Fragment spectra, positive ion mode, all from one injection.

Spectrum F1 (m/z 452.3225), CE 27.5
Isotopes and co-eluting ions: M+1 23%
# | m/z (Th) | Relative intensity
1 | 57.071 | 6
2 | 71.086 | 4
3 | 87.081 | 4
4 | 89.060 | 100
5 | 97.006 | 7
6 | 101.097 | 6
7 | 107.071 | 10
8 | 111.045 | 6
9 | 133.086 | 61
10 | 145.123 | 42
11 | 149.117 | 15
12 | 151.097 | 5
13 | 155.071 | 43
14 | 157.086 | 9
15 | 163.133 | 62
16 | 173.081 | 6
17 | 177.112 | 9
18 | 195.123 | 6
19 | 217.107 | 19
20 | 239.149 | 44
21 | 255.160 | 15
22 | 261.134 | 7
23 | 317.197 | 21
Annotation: Likely Bis[2-(2-butoxyethoxy)ethyl] hexandioate, CCCCOCCOCCOC(=O)CCCCC(=O)OCCOCCOCCCC (C22H42O8, [M+NH4]+). RT 1394 s.
Assigned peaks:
  239.149: C10H23O6+
  217.107: C10H17O5+
  195.123: C8H19O5+
  177.112: C8H17O4+
  173.081: C8H13O4+
  163.133: C8H19O3+ (piece *OCCOCCOCCCC)
  157.086: C8H13O3+
  155.071: C8H11O3+
  151.097: C6H15O4+
  149.117: C7H17O3+
  145.123: C8H17O2+ (piece *CCOCCOCCCC)
  133.086: C6H13O3+
  111.045: C6H7O2+
  107.071: C4H11O3+
  101.097: C6H13O+ (piece *CCOCCCC)
  89.060: C4H9O2+
  87.081: C5H11O+ (piece *COCCCC)
  71.086: C5H11+
  57.071: C4H9+ (piece *CCCC)
Structure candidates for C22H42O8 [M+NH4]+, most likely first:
  Bis[2-(2-butoxyethoxy)ethyl] hexandioate, CCCCOCCOCCOC(=O)CCCCC(=O)OCCOCCOCCCC: 0.72
  other: 0.28

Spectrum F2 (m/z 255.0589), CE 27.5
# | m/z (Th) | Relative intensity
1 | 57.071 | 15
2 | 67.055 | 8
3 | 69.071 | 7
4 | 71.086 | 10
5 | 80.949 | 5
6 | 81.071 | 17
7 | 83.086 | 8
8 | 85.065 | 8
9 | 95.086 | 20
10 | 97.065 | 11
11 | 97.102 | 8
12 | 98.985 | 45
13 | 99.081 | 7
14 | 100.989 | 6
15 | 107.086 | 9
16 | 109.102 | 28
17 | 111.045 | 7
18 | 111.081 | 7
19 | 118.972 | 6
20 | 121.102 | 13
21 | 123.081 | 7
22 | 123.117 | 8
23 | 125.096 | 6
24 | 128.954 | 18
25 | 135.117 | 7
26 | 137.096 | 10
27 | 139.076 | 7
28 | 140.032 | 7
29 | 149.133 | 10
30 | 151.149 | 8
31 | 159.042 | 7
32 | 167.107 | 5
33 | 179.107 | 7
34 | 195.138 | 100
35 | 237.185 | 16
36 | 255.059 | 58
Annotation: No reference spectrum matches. Formula: undetermined. The spectrum may be mixed. RT 1394 s.

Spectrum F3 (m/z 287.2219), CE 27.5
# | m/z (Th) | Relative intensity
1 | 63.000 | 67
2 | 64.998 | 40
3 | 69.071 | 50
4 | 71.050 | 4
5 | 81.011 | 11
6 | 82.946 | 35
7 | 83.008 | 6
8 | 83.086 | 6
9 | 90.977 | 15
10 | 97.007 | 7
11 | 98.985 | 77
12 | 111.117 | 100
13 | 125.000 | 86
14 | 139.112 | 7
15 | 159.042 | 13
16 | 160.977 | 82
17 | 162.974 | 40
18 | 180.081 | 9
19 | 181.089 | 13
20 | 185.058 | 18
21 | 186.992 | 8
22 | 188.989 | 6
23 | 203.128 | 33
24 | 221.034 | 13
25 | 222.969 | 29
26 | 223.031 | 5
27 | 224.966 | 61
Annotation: C16H31O4+; most likely C16H30O4 as [M+H]+. No structure assigned. Some main peaks are unassigned, so the spectrum may be mixed. The spectrum may be mixed. RT 1394 s.

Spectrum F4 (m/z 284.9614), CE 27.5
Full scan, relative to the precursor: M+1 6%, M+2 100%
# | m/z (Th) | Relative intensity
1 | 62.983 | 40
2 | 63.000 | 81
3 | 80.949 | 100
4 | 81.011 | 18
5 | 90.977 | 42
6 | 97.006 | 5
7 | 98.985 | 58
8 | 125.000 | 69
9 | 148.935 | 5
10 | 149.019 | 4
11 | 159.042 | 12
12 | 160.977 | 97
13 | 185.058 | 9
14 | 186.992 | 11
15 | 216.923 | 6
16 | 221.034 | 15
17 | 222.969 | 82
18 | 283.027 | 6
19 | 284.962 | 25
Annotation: Tris(2-chloroethyl) phosphate, O=P(OCCCl)(OCCCl)OCCCl; C6H12Cl3O4P, [M+H]+. No standard was run. RT 1395 s.
Structure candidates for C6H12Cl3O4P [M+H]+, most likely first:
  Tris(2-chloroethyl) phosphate, O=P(OCCCl)(OCCCl)OCCCl: 0.99
  other: 0.01

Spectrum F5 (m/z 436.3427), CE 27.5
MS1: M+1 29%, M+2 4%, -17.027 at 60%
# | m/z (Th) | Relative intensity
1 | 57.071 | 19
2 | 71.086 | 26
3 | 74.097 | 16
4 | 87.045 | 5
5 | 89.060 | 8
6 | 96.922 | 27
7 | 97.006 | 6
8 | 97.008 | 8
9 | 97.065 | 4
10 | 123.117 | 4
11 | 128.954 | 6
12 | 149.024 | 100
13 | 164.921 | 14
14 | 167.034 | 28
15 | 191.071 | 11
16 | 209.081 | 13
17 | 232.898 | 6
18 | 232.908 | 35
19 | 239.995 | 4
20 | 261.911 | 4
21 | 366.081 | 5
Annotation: [M+NH4]+ of C26H42O4; a weak lead is Diisononyl phthalate, CC(C)CCCCCCOC(=O)c1ccccc1C(=O)OCCCCCCC(C)C or something close to it. Likely class: Benzene and substituted derivatives. RT 1395 s.
Assigned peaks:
  209.081: C11H13O4+
  191.071: C11H11O3+
  167.034: C8H7O4+
  149.024: C8H5O3+
  123.117: C9H15+
  97.065: C6H9O+
  87.045: C4H7O2+
  71.086: C5H11+
  57.071: C4H9+
Structure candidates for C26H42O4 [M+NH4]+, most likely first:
  Diisononyl phthalate, CC(C)CCCCCCOC(=O)c1ccccc1C(=O)OCCCCCCC(C)C: 0.26
  3-O-pentadecyl 1-O-propyl benzene-1,3-dicarboxylate, CCCCCCCCCCCCCCCOC(=O)c1cccc(C(=O)OCCC)c1: 0.03
  Dinonyl phthalate, CCCCCCCCCOC(=O)c1ccccc1C(=O)OCCCCCCCCC: 0.03
  Octyl decyl phthalate, CCCCCCCCCCOC(=O)c1ccccc1C(=O)OCCCCCCCC: 0.03
  other: 0.65

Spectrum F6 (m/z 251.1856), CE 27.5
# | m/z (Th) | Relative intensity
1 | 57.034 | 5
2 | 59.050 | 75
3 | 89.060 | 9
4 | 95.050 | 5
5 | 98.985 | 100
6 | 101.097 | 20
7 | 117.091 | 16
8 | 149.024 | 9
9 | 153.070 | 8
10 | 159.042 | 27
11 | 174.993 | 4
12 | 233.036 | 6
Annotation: C12H27O5+; most likely C12H26O5 as [M+H]+. No structure assigned. The spectrum may be mixed. RT 1396 s.

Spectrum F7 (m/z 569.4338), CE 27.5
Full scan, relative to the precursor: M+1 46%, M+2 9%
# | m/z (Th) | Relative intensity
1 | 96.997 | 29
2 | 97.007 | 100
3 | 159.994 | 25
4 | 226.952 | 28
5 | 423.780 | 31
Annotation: The ion is C35H62KO3+. Another ion of the same compound would help confirm this. Some main peaks are unassigned, so the spectrum may be mixed. RT 1396 s.

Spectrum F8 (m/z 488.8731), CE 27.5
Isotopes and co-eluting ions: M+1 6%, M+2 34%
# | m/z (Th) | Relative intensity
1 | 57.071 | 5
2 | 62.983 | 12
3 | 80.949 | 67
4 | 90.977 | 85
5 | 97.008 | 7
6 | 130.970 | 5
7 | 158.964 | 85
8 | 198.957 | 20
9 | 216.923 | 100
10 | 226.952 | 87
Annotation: Likely inorganic or metal-containing ion. RT 1396 s.

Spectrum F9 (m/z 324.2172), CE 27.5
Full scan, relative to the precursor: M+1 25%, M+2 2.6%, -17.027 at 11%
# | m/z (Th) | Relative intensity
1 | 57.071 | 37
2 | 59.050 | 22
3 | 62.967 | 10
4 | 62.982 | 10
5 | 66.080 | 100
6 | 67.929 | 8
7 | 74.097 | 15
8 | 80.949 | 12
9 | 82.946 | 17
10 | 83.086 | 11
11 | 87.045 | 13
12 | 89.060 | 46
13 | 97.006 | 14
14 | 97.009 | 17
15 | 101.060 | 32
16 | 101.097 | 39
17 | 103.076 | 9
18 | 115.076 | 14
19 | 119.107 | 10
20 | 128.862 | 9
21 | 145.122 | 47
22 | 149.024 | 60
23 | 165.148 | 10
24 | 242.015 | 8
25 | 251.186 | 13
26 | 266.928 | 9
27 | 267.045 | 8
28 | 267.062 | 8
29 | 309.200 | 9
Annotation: Ion formula probably C18H30NO4+. RT 1396 s.
Assigned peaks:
  149.024: C8H5O3+
  145.122: C8H17O2+
  119.107: C6H15O2+
  115.076: C6H11O2+
  103.076: C5H11O2+
  101.097: C6H13O+
  101.060: C5H9O2+
  87.045: C4H7O2+
  83.086: C6H11+
  74.097: C4H12N+
  59.050: C3H7O+
  57.071: C4H9+

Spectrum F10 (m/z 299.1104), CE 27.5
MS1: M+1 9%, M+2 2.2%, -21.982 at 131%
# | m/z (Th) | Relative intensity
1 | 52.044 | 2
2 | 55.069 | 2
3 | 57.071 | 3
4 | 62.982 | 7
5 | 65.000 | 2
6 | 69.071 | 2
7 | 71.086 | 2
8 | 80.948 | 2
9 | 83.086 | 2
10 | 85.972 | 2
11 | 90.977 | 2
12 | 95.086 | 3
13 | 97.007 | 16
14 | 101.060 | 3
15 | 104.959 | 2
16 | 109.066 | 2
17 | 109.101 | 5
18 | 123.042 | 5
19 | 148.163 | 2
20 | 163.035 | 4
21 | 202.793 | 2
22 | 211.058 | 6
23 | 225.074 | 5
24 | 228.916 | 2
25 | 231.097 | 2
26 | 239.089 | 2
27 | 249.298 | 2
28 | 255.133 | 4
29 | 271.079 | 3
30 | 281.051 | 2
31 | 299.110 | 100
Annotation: The ion is C12H20NaO7+. RT 1397 s.

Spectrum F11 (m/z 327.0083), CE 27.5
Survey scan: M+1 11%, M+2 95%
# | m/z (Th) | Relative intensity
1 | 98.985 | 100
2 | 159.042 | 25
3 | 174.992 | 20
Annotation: Ion formula probably C9H19Cl3O4P+. RT 1398 s.

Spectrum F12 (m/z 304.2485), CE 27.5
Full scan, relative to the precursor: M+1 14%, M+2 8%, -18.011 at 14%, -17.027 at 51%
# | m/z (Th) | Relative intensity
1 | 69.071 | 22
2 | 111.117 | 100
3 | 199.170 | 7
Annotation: Likely 2,2,4-Trimethyl-1,3-pentadienol diisobutyrate, CC(C)C(=O)OCC(C)(C)C(OC(=O)C(C)C)C(C)C (C16H30O4, [M+NH4]+). RT 1398 s.
Assigned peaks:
  199.170: C12H23O2+
  111.117: C8H15+
  69.071: C5H9+
Structure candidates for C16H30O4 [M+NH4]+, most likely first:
  2,2,4-Trimethyl-1,3-pentadienol diisobutyrate, CC(C)C(=O)OCC(C)(C)C(OC(=O)C(C)C)C(C)C: 0.88
  (3-butanoyloxy-2,2,4-trimethylpentyl) butanoate, CCCC(=O)OCC(C)(C)C(OC(=O)CCC)C(C)C: 0.04
  other: 0.08

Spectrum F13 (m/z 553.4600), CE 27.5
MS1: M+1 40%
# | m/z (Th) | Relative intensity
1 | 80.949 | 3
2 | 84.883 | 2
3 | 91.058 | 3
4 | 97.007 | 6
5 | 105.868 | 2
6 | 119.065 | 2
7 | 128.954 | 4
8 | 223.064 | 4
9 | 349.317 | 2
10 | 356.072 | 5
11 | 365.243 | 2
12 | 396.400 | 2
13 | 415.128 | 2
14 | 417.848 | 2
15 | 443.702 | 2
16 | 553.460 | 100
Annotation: The ion is C35H62NaO3+. Another ion of the same compound would help confirm this. RT 1399 s.

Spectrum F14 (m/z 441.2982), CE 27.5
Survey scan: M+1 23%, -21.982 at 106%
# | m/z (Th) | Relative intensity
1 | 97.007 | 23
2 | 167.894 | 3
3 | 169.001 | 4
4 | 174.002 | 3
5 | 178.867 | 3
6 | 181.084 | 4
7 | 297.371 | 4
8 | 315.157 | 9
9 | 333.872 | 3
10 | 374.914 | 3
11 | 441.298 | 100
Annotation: Ion formula probably C26H42NaO4+. This scan alone may not settle the call. RT 1399 s.

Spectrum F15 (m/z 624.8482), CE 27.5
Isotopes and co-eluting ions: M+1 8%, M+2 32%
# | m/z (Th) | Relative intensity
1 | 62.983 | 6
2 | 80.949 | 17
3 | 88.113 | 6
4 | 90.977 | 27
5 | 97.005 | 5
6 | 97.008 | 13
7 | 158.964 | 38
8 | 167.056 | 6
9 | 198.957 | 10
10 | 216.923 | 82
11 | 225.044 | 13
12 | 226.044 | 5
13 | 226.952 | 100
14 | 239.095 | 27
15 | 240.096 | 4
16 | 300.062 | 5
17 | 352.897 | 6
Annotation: Likely inorganic or metal-containing ion. RT 1400 s.

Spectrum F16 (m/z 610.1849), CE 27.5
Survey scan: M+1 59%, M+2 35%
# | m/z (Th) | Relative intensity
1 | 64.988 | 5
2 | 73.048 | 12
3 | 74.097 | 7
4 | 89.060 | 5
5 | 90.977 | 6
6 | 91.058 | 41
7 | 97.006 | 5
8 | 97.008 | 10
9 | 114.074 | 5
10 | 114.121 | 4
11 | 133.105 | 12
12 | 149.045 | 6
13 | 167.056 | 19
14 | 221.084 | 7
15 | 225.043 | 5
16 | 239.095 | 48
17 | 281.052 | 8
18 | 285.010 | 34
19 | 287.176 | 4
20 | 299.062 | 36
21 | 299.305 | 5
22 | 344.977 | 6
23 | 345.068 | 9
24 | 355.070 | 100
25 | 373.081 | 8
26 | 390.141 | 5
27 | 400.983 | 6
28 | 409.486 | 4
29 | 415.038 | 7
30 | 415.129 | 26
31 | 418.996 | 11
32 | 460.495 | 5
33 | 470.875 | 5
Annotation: Likely siloxane background ion. RT 1400 s.

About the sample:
Organism: Homo sapiens
Acquired on: Thermo Q Exactive Orbitrap
Study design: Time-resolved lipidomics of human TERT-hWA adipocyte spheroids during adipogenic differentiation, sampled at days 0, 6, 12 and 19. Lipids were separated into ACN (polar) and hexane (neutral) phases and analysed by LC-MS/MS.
Extract: ACN phase
Method: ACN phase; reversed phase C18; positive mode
Time: day 0
Treatment: adipogenic differentiation cocktail
Material: Adipocyte spheroids
Strain: TERT-hWA
Data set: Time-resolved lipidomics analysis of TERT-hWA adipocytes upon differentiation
